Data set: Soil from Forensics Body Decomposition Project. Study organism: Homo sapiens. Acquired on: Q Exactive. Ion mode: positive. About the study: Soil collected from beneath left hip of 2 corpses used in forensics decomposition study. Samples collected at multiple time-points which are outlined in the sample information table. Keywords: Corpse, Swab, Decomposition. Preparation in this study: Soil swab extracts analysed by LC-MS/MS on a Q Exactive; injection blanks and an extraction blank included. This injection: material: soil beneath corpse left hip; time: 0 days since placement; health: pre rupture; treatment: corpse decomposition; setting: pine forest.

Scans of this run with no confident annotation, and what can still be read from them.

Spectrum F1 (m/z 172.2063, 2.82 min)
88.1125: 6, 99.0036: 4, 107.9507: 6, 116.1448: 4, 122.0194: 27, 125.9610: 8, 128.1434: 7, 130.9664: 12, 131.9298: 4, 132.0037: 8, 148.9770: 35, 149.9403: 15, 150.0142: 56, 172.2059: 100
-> Best ion formula, uncertain: C11H26N+. Some main peaks are unassigned, so the spectrum may be mixed.

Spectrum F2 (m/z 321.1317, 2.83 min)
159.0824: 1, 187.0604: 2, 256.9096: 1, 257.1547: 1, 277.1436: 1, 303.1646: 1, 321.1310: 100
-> The ion is C15H22NaO6+. Another ion of the same compound would help confirm this.

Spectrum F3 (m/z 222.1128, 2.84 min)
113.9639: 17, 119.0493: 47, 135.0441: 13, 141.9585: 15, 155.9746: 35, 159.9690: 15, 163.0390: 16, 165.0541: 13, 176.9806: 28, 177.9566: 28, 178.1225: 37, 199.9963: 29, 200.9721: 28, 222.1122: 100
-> The ion is C12H16NO3+.
